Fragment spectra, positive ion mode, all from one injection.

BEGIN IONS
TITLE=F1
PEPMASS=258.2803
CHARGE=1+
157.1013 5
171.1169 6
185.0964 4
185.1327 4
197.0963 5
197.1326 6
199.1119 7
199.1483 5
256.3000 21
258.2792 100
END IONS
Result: Ion formula probably C16H36NO+. Observed at 9.4 min.

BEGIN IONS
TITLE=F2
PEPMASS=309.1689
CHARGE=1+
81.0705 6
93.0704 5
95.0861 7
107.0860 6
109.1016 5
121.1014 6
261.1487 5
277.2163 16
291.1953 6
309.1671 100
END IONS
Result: Ion C15H26NaO5+, likely [M+Na]+ of C15H26O5; structure open. Another ion of the same compound would help confirm this. Observed at 9.4 min.
Annotated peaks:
  m/z 81.0705 C6H9+
  m/z 93.0704 C7H9+
  m/z 95.0861 C7H11+
  m/z 107.0860 C8H11+
  m/z 109.1016 C8H13+
  m/z 121.1014 C9H13+
  m/z 309.1671 C15H26NaO5+ precursor

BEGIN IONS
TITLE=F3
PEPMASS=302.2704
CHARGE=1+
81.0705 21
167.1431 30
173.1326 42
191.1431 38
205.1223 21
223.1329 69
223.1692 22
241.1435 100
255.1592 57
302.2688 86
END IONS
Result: Fragments with one fitting formula: 81.0705 C6H9+. Observed at 9.5 min.

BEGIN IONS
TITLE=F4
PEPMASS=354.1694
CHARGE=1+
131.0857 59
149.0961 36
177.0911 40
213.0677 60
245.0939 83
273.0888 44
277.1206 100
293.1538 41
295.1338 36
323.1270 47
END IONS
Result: Reads as metal adduct ion. Observed at 9.5 min.

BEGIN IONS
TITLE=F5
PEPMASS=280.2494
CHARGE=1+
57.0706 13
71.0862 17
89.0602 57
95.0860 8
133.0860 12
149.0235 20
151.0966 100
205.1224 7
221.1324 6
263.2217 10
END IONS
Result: Tentatively 2-[2-(2-octoxyethoxy)ethoxy]ethanol, CCCCCCCCOCCOCCOCCO (C14H30O4, [M+NH4]+). Likely class: Organooxygen compounds. Observed at 9.5 min.
Annotated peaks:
  m/z 57.0706 C4H9+
  m/z 71.0862 C5H11+
  m/z 95.0860 C7H11+
  m/z 151.0966 C6H15O4+
  m/z 263.2217 C14H31O4+
Structure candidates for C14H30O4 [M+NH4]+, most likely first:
  0.54 2-[2-(2-octoxyethoxy)ethoxy]ethanol, CCCCCCCCOCCOCCOCCO
  0.04 2-[2-[2-(2-ethylhexoxy)ethoxy]ethoxy]ethanol, CCCCC(CC)COCCOCCOCCO
  0.42 something else

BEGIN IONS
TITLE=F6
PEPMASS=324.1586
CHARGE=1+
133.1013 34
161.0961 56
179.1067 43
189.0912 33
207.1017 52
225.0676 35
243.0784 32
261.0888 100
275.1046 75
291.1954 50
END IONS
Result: Fragments with one fitting formula: 133.1013 C10H13+. Observed at 9.5 min.

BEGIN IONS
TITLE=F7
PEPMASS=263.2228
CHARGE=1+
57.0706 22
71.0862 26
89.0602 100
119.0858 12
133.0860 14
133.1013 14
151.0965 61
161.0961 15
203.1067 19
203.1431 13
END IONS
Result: [M+H]+ of C14H30O4; a weak lead is 2-[2-(2-octoxyethoxy)ethoxy]ethanol, CCCCCCCCOCCOCCOCCO or something close to it. Likely class: Organooxygen compounds. Observed at 9.5 min.
Annotated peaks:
  m/z 57.0706 C4H9+
  m/z 71.0862 C5H11+
  m/z 119.0858 C9H11+
  m/z 133.1013 C10H13+
  m/z 151.0965 C6H15O4+
Structure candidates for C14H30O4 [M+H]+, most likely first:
  0.37 2-[2-(2-octoxyethoxy)ethoxy]ethanol, CCCCCCCCOCCOCCOCCO
  0.63 something else

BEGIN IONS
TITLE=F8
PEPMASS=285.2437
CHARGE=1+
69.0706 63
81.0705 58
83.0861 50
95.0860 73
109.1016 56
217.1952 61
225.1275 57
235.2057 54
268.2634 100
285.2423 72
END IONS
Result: Ion C17H33O3+, likely [M+H]+ of C17H32O3; structure open. Observed at 9.5 min.
Annotated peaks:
  m/z 69.0706 C5H9+
  m/z 81.0705 C6H9+
  m/z 83.0861 C6H11+
  m/z 95.0860 C7H11+
  m/z 109.1016 C8H13+
  m/z 217.1952 C16H25+
  m/z 235.2057 C16H27O+
  m/z 285.2423 C17H33O3+ precursor

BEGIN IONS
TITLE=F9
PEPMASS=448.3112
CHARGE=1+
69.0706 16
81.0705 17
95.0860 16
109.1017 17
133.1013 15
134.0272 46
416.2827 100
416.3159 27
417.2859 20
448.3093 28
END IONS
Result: Losses from the precursor: CH4O to 416.2827. Fragments with one fitting formula: 133.1013 C10H13+, 109.1017 C8H13+, 95.0860 C7H11+, 81.0705 C6H9+, 69.0706 C5H9+. Ranked ion formulas (unconfirmed): C23H46NO5S+, score 0.26. Observed at 9.5 min.

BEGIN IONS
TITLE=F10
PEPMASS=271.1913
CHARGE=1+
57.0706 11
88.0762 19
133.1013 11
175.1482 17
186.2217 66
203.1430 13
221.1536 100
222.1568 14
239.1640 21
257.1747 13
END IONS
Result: Ion formula probably C15H27O4+. Observed at 9.5 min.
Annotated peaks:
  m/z 57.0706 C4H9+
  m/z 133.1013 C10H13+
  m/z 175.1482 C13H19+
  m/z 203.1430 C14H19O+
  m/z 221.1536 C14H21O2+
  m/z 239.1640 C14H23O3+
  m/z 257.1747 C14H25O4+

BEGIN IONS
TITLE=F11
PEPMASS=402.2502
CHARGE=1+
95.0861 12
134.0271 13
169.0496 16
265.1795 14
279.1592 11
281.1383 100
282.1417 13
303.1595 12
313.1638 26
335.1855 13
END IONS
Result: Fragments with one fitting formula: 95.0861 C7H11+. Observed at 9.5 min.

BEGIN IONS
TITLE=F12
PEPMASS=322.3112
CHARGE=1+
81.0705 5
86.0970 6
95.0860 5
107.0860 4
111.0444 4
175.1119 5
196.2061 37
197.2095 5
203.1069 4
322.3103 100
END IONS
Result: Ion formula probably C21H40NO+. Observed at 9.6 min.
Annotated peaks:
  m/z 81.0705 C6H9+
  m/z 86.0970 C5H12N+
  m/z 95.0860 C7H11+
  m/z 107.0860 C8H11+
  m/z 196.2061 C13H26N+
  m/z 322.3103 C21H40NO+ precursor

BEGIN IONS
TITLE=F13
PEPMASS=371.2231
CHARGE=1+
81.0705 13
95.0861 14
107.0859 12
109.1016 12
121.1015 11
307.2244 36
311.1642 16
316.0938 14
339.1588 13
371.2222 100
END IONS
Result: Ion formula probably C23H31O4+. Observed at 9.6 min.
Annotated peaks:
  m/z 81.0705 C6H9+
  m/z 95.0861 C7H11+
  m/z 107.0859 C8H11+
  m/z 109.1016 C8H13+
  m/z 121.1015 C9H13+
  m/z 311.1642 C20H23O3+
  m/z 371.2222 C23H31O4+ precursor

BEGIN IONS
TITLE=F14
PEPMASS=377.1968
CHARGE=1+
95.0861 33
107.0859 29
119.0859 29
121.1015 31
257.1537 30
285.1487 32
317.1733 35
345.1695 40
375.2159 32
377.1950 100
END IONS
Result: Ion C21H29O6+, likely [M+H]+ of C21H28O6; structure open. Observed at 9.6 min.
Annotated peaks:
  m/z 95.0861 C7H11+
  m/z 107.0859 C8H11+
  m/z 119.0859 C9H11+
  m/z 121.1015 C9H13+
  m/z 257.1537 C17H21O2+
  m/z 285.1487 C18H21O3+
  m/z 345.1695 C20H25O5+
  m/z 377.1950 C21H29O6+ precursor

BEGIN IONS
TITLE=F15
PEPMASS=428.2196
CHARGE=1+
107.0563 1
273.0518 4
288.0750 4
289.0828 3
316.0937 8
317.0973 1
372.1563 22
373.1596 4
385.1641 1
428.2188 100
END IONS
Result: Losses from the precursor: C4H8 to 372.1563. Ranked ion formulas (unconfirmed): C23H30N3O5+, score 0.43. Observed at 9.6 min.

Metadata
Listed for the study as a whole: Synechococcus, environmental samples
Acquired on: Q Exactive HF-X
Preparation in this study: Solid-phase extracted (PPL) marine DOM samples; LC-MS/MS on Q Exactive HF-X, positive ionisation, MS2 acquisition.
Method: positive mode, MS2, Q Exactive HF-X
Study: DOM Interlab-LCMS 2021 - lab 18
Keywords: DOM, Interlab LCMS
